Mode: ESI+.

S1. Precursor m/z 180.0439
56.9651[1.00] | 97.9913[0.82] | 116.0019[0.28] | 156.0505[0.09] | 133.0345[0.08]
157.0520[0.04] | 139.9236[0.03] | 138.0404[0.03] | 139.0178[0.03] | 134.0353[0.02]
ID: Reads as calcium adduct ion (CaC6H10N3O+). tR 3.7 min.

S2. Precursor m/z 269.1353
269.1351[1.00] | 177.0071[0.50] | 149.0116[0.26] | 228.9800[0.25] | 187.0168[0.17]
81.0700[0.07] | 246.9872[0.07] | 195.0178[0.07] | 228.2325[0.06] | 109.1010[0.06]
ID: Best ion formula, uncertain: C12H22NaO5+. The call may need more than this one scan. Much of the strong signal is not assigned to this ion. tR 3.7 min.

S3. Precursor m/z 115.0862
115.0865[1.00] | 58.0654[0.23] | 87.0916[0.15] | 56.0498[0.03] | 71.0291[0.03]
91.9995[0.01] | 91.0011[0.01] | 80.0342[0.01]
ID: [M+H]+ of C5H10N2O; best candidate, uncertain: 1,3-Dimethyl-2-imidazolidinone, CN1CCN(C)C1=O. tR 3.7 min.
Peak formulas, by exact mass: 115.0865 C5H11N2O+ (precursor) | 87.0916 C4H11N2+ loss of CO | 58.0654 C3H8N+ loss of C2H3NO | 56.0498 C3H6N+ loss of C2H5NO
Candidates for C5H10N2O [M+H]+, with the chance of each: 1,3-Dimethyl-2-imidazolidinone, CN1CCN(C)C1=O (68%) | 1-methylpiperazin-2-one, CN1CCNCC1=O (7%) | something else (25%)

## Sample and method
Organism: Pan troglodytes
Instrument: Q Exactive
Method: LC-MS/MS, Q Exactive, DDA
Extract: 50% methanol
Material: feces
Title: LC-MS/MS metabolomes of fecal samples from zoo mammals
